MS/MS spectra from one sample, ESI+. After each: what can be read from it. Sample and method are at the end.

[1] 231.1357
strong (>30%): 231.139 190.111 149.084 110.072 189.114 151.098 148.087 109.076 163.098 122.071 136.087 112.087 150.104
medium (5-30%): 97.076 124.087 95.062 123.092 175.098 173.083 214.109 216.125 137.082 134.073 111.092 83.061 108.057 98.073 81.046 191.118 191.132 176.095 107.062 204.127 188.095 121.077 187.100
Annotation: Mass differences fit NH3 to 214.109. Candidate ion formulas, none certain: C11H15N6+ 0.66. Assuming C11H15N6+: peaks explained: 214.109 C11H12N5+, 190.111 C9H12N5+, 189.114 C10H13N4+, 188.095 C9H10N5+, 187.100 C10H11N4+, 176.095 C8H10N5+, 175.098 C9H11N4+, 173.083 C9H9N4+, 163.098 C8H11N4+, 151.098 C7H11N4+, 150.104 C8H12N3+, 149.084 C7H9N4+, 148.087 C8H10N3+, 137.082 C6H9N4+, 136.087 C7H10N3+, 134.073 C7H8N3+, 124.087 C6H10N3+, 123.092 C7H11N2+, 122.071 C6H8N3+, 121.077 C7H9N2+, 112.087 C5H10N3+, 111.092 C6H11N2+, 110.072 C5H8N3+, 109.076 C6H9N2+, 108.057 C5H6N3+, 107.062 C6H7N2+, 98.073 C4H8N3+, 97.076 C5H9N2+, 95.062 C5H7N2+, 83.061 C4H7N2+, 81.046 C4H5N2+. Retention 612 s.

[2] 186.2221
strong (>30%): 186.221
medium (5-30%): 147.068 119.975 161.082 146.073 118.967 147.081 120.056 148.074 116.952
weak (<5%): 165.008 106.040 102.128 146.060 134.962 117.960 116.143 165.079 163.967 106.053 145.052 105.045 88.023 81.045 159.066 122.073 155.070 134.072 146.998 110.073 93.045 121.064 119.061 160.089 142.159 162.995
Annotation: Ion formula probably C12H28N+. May be an in-source fragment. Retention 615 s.

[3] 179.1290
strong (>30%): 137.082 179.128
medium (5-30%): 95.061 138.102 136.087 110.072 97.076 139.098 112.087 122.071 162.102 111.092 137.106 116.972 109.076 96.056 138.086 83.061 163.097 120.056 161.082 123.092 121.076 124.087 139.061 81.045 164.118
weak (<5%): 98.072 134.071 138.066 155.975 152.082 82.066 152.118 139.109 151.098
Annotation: Ion formula C9H15N4+; adduct and structure open. This scan alone may not settle the call. Retention 615 s.
Assigned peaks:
- m/z 81.045 C4H5N2+ (C5H10N2 lost)
- m/z 83.061 C4H7N2+ (C5H8N2 lost)
- m/z 95.061 C5H7N2+ (C4H8N2 lost)
- m/z 96.056 C4H6N3+ (C5H9N lost)
- m/z 97.076 C5H9N2+ (C4H6N2 lost)
- m/z 98.072 C4H8N3+ (C5H7N lost)
- m/z 109.076 C6H9N2+ (C3H6N2 lost)
- m/z 110.072 C5H8N3+ (C4H7N lost)
- m/z 111.092 C6H11N2+ (C3H4N2 lost)
- m/z 112.087 C5H10N3+ (C4H5N lost)
- m/z 120.056 C6H6N3+ (C3H9N lost)
- m/z 121.076 C7H9N2+ (C2H6N2 lost)
- m/z 122.071 C6H8N3+ (C3H7N lost)
- m/z 123.092 C7H11N2+ (C2H4N2 lost)
- m/z 124.087 C6H10N3+ (C3H5N lost)
- m/z 134.071 C7H8N3+ (C2H7N lost)
- m/z 136.087 C7H10N3+ (C2H5N lost)
- m/z 137.082 C6H9N4+ (C3H6 lost)
- m/z 137.106 C8H13N2+ (CH2N2 lost)
- m/z 138.102 C7H12N3+ (C2H3N lost)
- m/z 139.098 C6H11N4+ (C3H4 lost)
- m/z 162.102 C9H12N3+ (NH3 lost)
- m/z 163.097 C8H11N4+ (CH4 lost)
- m/z 179.128 precursor

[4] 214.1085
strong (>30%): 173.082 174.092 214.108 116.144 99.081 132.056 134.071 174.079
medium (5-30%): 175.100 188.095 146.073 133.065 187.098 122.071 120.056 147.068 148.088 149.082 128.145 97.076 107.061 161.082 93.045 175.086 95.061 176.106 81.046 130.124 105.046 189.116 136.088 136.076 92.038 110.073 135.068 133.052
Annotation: Ion formula C11H12N5+; adduct and structure open. This scan alone may not settle the call. Retention 615 s.
Assigned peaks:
- m/z 81.046 C4H5N2+ (C7H7N3 lost)
- m/z 93.045 C5H5N2+ (C6H7N3 lost)
- m/z 95.061 C5H7N2+ (C6H5N3 lost)
- m/z 97.076 C5H9N2+ (C6H3N3 lost)
- m/z 105.046 C6H5N2+ (C5H7N3 lost)
- m/z 107.061 C6H7N2+ (C5H5N3 lost)
- m/z 110.073 C5H8N3+ (C6H4N2 lost)
- m/z 120.056 C6H6N3+ (C5H6N2 lost)
- m/z 122.071 C6H8N3+ (C5H4N2 lost)
- m/z 132.056 C7H6N3+ (C4H6N2 lost)
- m/z 133.052 C6H5N4+ (C5H7N lost)
- m/z 134.071 C7H8N3+ (C4H4N2 lost)
- m/z 135.068 C6H7N4+ (C5H5N lost)
- m/z 136.088 C7H10N3+ (C4H2N2 lost)
- m/z 146.073 C8H8N3+ (C3H4N2 lost)
- m/z 147.068 C7H7N4+ (C4H5N lost)
- m/z 148.088 C8H10N3+ (C3H2N2 lost)
- m/z 149.082 C7H9N4+ (C4H3N lost)
- m/z 161.082 C8H9N4+ (C3H3N lost)
- m/z 173.082 C9H9N4+ (C2H3N lost)
- m/z 174.079 C8H8N5+ (C3H4 lost)
- m/z 175.100 C9H11N4+ (C2HN lost)
- m/z 187.098 C10H11N4+ (HCN lost)
- m/z 188.095 C9H10N5+ (C2H2 lost)
- m/z 214.108 precursor

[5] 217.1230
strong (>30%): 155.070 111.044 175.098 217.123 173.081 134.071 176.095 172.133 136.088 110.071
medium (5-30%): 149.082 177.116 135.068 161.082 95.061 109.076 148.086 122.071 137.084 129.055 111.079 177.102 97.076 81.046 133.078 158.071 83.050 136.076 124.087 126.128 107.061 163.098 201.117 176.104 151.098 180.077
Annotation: Ion formula probably C14H17O2+. This spectrum alone may not be enough to confirm it. Much of the strong signal is not assigned to this ion. Retention 615 s.

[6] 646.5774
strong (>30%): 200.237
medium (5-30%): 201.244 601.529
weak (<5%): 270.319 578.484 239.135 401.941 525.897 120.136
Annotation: Ion formula probably C41H76NO4+. This scan alone may not settle the call. Retention 616 s.
Assigned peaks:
- m/z 200.237 C13H30N+

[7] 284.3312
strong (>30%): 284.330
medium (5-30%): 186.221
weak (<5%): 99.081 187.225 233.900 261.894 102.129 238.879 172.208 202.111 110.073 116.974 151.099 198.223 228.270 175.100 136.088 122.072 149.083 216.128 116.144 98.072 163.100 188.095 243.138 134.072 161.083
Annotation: Ion formula probably C19H42N+. This scan alone may not settle the call. Retention 616 s.
Assigned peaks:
- m/z 102.129 C6H16N+ (C13H26 lost)
- m/z 172.208 C11H26N+ (C8H16 lost)
- m/z 186.221 C12H28N+ (C7H14 lost)
- m/z 284.330 precursor

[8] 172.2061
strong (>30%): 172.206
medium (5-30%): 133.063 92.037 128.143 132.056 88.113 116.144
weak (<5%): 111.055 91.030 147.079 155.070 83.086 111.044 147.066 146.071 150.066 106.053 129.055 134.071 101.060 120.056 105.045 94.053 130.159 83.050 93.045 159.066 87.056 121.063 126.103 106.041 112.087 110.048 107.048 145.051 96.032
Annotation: Ion formula probably C11H26N+. This spectrum alone may not be enough to confirm it. Retention 617 s.

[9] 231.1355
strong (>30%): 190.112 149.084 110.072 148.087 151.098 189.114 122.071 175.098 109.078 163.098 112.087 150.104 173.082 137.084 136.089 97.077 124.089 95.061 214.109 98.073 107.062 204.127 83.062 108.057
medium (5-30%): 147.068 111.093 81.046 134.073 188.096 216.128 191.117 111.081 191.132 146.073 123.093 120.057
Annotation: Mass differences fit NH3 to 214.109. Small ions: 123.093 C7H11N2+, 111.093 C6H11N2+, 109.078 C6H9N2+, 83.062 C4H7N2+, 81.046 C4H5N2+. Retention 617 s.

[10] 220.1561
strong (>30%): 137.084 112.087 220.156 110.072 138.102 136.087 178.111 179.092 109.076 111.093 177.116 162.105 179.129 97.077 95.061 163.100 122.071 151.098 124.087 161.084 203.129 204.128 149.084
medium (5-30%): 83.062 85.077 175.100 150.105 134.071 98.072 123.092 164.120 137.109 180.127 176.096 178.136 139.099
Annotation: Ion formula probably C11H18N5+. Retention 618 s.
Assigned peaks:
- m/z 83.062 C4H7N2+ (C7H11N3 lost)
- m/z 85.077 C4H9N2+ (C7H9N3 lost)
- m/z 95.061 C5H7N2+ (C6H11N3 lost)
- m/z 97.077 C5H9N2+ (C6H9N3 lost)
- m/z 98.072 C4H8N3+ (C7H10N2 lost)
- m/z 109.076 C6H9N2+ (C5H9N3 lost)
- m/z 110.072 C5H8N3+ (C6H10N2 lost)
- m/z 111.093 C6H11N2+ (C5H7N3 lost)
- m/z 112.087 C5H10N3+ (C6H8N2 lost)
- m/z 122.071 C6H8N3+ (C5H10N2 lost)
- m/z 123.092 C7H11N2+ (C4H7N3 lost)
- m/z 124.087 C6H10N3+ (C5H8N2 lost)
- m/z 134.071 C7H8N3+ (C4H10N2 lost)
- m/z 136.087 C7H10N3+ (C4H8N2 lost)
- m/z 137.084 C6H9N4+ (C5H9N lost)
- m/z 137.109 C8H13N2+ (C3H5N3 lost)
- m/z 138.102 C7H12N3+ (C4H6N2 lost)
- m/z 139.099 C6H11N4+ (C5H7N lost)
- m/z 149.084 C7H9N4+ (C4H9N lost)
- m/z 150.105 C8H12N3+ (C3H6N2 lost)
- m/z 151.098 C7H11N4+ (C4H7N lost)
- m/z 161.084 C8H9N4+ (C3H9N lost)
- m/z 162.105 C9H12N3+ (C2H6N2 lost)
- m/z 163.100 C8H11N4+ (C3H7N lost)
- m/z 164.120 C9H14N3+ (C2H4N2 lost)
- m/z 175.100 C9H11N4+ (C2H7N lost)
- m/z 177.116 C9H13N4+ (C2H5N lost)
- m/z 179.129 C9H15N4+ (C2H3N lost)
- m/z 203.129 C11H15N4+ (NH3 lost)
- m/z 220.156 precursor

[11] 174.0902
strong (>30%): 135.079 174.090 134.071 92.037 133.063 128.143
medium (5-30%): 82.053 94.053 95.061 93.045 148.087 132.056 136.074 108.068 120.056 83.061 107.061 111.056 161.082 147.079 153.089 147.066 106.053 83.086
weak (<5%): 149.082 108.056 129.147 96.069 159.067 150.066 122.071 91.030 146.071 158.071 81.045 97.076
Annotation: Small ions: 83.086 C6H11+. Retention 619 s.

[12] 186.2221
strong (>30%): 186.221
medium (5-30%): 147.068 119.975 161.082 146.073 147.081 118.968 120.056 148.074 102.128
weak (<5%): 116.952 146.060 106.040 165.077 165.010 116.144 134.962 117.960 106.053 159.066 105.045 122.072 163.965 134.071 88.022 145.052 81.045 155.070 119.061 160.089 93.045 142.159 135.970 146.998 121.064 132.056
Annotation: Ion formula probably C12H28N+. May be an in-source fragment. Retention 620 s.

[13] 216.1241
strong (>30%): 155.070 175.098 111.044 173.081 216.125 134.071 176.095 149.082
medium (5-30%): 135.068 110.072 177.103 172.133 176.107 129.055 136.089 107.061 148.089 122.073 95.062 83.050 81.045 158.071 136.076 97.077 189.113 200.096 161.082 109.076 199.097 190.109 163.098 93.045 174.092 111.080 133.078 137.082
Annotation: Ion formula probably C9H15N5Na+. This ion alone may not settle the call. Retention 620 s.
Assigned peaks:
- m/z 81.045 C4H5N2+ (C5H10N3Na lost)
- m/z 93.045 C5H5N2+ (C4H10N3Na lost)
- m/z 95.062 C5H7N2+ (C4H8N3Na lost)
- m/z 97.077 C5H9N2+ (C4H6N3Na lost)
- m/z 107.061 C6H7N2+ (C3H8N3Na lost)
- m/z 109.076 C6H9N2+ (C3H6N3Na lost)
- m/z 110.072 C5H8N3+ (C4H7N2Na lost)
- m/z 122.073 C6H8N3+ (C3H7N2Na lost)
- m/z 133.078 C8H9N2+ (CH6N3Na lost)
- m/z 134.071 C7H8N3+ (C2H7N2Na lost)
- m/z 135.068 C6H7N4+ (C3H8NNa lost)
- m/z 136.089 C7H10N3+ (C2H5N2Na lost)
- m/z 137.082 C6H9N4+ (C3H6NNa lost)
- m/z 148.089 C8H10N3+ (CH5N2Na lost)
- m/z 173.081 C7H10N4Na+ (C2H5N lost)
- m/z 189.113 C8H14N4Na+ (HCN lost)
- m/z 199.097 C9H12N4Na+ (NH3 lost)
- m/z 216.125 precursor

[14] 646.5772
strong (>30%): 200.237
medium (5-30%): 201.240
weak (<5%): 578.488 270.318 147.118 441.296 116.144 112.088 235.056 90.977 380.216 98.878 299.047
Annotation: Ion formula probably C41H76NO4+. This scan alone may not settle the call. Retention 621 s.
Assigned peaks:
- m/z 200.237 C13H30N+

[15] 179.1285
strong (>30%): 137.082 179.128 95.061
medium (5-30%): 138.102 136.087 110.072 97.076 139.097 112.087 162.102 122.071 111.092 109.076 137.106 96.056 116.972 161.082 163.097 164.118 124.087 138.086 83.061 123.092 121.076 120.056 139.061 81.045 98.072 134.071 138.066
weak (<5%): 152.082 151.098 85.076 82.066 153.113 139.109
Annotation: Ion formula C9H15N4+; adduct and structure open. This scan alone may not settle the call. Retention 621 s.
Assigned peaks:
- m/z 81.045 C4H5N2+ (C5H10N2 lost)
- m/z 83.061 C4H7N2+ (C5H8N2 lost)
- m/z 95.061 C5H7N2+ (C4H8N2 lost)
- m/z 96.056 C4H6N3+ (C5H9N lost)
- m/z 97.076 C5H9N2+ (C4H6N2 lost)
- m/z 98.072 C4H8N3+ (C5H7N lost)
- m/z 109.076 C6H9N2+ (C3H6N2 lost)
- m/z 110.072 C5H8N3+ (C4H7N lost)
- m/z 111.092 C6H11N2+ (C3H4N2 lost)
- m/z 112.087 C5H10N3+ (C4H5N lost)
- m/z 120.056 C6H6N3+ (C3H9N lost)
- m/z 121.076 C7H9N2+ (C2H6N2 lost)
- m/z 122.071 C6H8N3+ (C3H7N lost)
- m/z 123.092 C7H11N2+ (C2H4N2 lost)
- m/z 124.087 C6H10N3+ (C3H5N lost)
- m/z 134.071 C7H8N3+ (C2H7N lost)
- m/z 136.087 C7H10N3+ (C2H5N lost)
- m/z 137.082 C6H9N4+ (C3H6 lost)
- m/z 138.102 C7H12N3+ (C2H3N lost)
- m/z 139.097 C6H11N4+ (C3H4 lost)
- m/z 151.098 C7H11N4+ (C2H4 lost)
- m/z 162.102 C9H12N3+ (NH3 lost)
- m/z 163.097 C8H11N4+ (CH4 lost)
- m/z 179.128 precursor

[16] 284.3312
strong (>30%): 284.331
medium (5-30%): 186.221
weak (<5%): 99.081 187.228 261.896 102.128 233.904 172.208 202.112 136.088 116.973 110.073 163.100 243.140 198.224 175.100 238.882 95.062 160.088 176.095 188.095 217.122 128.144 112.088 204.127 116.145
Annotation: Ion formula probably C19H42N+. This scan alone may not settle the call. Retention 621 s.
Assigned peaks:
- m/z 102.128 C6H16N+ (C13H26 lost)
- m/z 172.208 C11H26N+ (C8H16 lost)
- m/z 186.221 C12H28N+ (C7H14 lost)
- m/z 198.224 C13H28N+ (C6H14 lost)
- m/z 284.331 precursor

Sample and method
Sample origin: Homo sapiens
Acquired on: Q Exactive
Preparation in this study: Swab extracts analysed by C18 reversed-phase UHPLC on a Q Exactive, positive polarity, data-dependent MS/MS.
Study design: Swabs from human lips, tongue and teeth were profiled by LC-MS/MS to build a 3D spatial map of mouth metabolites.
Method: C18 RP-UHPLC, Q Exactive, positive mode
Material: mouth swab
Project: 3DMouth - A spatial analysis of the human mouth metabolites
